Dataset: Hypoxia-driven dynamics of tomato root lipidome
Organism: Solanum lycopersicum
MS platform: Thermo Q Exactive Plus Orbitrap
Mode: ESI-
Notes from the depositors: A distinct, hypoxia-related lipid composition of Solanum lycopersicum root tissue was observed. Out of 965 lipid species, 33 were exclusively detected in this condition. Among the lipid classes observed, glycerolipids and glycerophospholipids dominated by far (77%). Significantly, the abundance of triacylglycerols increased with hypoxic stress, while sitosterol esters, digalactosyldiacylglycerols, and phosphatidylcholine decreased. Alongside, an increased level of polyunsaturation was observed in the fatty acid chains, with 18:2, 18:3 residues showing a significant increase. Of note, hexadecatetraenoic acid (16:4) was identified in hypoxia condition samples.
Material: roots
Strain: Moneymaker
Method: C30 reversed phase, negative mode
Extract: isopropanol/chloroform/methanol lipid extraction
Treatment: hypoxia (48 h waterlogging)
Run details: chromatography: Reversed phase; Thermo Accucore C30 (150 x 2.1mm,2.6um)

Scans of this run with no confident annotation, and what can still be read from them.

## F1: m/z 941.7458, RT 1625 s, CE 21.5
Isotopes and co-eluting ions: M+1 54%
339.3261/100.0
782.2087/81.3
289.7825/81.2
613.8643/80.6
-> Likely CCCCCCCCCCCCCCCCCCCCCC(=O)OCC1OC(OC2CCC3(C)C(=CCC4C3CCC3(C)C(C(C)C=CC(CC)C(C)C)CCC43)C2)C(O)C(O)C1O or a close isomer (C57H100O7, [M+HCOO]-). Much of the strong signal is not assigned to this ion.

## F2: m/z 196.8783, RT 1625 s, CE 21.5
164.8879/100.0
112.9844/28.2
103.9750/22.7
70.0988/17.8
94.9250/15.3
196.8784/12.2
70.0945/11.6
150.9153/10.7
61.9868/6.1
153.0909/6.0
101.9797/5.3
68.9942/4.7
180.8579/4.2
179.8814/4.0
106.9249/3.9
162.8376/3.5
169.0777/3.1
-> Likely inorganic or metal-containing ion.

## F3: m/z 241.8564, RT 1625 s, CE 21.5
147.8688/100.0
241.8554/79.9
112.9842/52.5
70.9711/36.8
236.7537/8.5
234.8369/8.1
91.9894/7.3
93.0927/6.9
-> Likely inorganic or metal-containing ion. A better scan would help confirm this.

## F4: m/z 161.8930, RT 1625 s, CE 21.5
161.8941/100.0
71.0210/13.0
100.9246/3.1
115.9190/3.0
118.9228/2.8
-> Likely inorganic or metal-containing ion. A better scan would help confirm this. The spectrum may be mixed.

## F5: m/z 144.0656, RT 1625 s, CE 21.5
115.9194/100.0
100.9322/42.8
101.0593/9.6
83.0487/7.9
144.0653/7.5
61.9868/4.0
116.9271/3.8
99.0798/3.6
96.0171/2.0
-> Likely inorganic or metal-containing ion.

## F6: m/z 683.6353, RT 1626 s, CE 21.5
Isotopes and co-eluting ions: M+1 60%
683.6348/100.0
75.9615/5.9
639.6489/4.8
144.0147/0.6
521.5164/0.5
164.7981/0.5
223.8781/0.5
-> Likely inorganic or metal-containing ion.

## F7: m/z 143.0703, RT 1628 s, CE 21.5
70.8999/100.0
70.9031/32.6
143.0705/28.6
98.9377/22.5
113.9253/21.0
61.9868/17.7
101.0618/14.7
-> Likely inorganic or metal-containing ion. A better scan would help confirm this. The spectrum may be mixed.

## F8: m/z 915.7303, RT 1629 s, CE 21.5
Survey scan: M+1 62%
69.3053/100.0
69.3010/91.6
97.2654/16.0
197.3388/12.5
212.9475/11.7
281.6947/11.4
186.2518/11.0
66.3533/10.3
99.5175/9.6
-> Tentative composition C56H99O9-. A better scan would help confirm this. Much of the strong signal is not assigned to this ion.

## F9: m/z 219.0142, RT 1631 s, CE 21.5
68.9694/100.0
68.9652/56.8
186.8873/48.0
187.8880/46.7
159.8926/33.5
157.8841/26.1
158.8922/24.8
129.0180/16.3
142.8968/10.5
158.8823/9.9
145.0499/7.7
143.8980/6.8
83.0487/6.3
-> Likely inorganic or metal-containing ion. The spectrum may be mixed.

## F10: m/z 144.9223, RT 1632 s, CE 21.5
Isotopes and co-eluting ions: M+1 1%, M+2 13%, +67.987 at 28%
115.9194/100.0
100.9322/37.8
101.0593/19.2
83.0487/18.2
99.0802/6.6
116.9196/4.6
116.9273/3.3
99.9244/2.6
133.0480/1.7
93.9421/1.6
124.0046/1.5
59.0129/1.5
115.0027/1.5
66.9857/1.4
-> Likely inorganic or metal-containing ion.

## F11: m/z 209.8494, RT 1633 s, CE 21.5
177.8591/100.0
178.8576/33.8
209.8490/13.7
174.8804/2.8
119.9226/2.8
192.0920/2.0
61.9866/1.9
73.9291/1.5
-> Likely inorganic or metal-containing ion.

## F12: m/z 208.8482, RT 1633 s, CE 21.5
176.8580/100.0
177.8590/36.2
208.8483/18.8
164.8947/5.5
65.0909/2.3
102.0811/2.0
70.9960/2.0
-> Likely inorganic or metal-containing ion.

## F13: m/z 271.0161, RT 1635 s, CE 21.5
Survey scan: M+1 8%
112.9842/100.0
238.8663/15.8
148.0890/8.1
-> Likely inorganic or metal-containing ion. A better scan would help confirm this.

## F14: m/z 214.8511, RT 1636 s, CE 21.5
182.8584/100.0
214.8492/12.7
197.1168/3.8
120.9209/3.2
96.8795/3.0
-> Likely inorganic or metal-containing ion. The spectrum may be mixed.

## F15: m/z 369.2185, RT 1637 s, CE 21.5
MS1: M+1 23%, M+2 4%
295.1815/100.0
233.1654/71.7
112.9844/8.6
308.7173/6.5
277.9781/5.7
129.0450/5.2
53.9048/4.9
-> Tentative composition C22H29N2O3-. A better scan would help confirm this.
Assigned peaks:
- m/z 295.1815 C19H23N2O- (C3H6O2 lost)
- m/z 233.1654 C14H21N2O- (C8H8O2 lost)
- m/z 129.0450 C8H5N2-

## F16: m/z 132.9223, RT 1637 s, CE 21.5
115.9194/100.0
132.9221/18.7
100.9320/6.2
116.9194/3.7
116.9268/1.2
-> Likely inorganic or metal-containing ion. A better scan would help confirm this.

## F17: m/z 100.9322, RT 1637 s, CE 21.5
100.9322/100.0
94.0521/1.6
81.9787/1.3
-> Likely inorganic or metal-containing ion. A better scan would help confirm this.

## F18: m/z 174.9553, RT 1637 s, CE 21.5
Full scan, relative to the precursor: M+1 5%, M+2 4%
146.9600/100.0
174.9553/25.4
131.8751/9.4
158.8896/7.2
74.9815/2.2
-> Likely inorganic or metal-containing ion.

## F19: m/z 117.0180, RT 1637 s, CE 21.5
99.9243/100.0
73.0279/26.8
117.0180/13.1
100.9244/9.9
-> Likely inorganic or metal-containing ion. The spectrum may be mixed.

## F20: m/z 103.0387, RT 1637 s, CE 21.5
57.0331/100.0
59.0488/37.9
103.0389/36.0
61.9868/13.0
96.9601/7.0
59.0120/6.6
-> Mass differences fit CO2 to 59.0488, CH2O2 to 57.0331. No confident formula. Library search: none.

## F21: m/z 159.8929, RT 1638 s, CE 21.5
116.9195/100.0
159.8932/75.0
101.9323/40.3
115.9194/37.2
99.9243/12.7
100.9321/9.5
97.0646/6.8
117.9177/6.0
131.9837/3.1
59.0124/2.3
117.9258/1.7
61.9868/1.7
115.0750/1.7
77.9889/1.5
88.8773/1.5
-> Likely inorganic or metal-containing ion. The spectrum may be mixed.

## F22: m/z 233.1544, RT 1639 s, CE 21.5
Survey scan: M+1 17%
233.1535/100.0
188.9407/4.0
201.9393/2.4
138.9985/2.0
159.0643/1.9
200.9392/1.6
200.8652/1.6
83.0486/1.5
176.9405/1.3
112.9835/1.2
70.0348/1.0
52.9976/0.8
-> Likely inorganic or metal-containing ion. A better scan would help confirm this.

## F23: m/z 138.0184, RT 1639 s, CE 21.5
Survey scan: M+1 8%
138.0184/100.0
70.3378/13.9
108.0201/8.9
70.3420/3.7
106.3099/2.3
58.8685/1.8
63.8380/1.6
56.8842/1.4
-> Likely inorganic or metal-containing ion. A better scan would help confirm this.

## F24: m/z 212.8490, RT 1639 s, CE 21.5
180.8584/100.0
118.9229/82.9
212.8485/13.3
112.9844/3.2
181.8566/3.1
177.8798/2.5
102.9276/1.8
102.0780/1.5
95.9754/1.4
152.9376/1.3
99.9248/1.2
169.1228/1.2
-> Likely inorganic or metal-containing ion. The spectrum may be mixed.

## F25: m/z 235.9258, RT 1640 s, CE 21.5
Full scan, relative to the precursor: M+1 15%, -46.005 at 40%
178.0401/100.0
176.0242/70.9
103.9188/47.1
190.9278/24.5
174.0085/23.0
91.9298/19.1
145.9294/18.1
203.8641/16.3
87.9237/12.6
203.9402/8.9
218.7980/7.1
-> Likely inorganic or metal-containing ion.
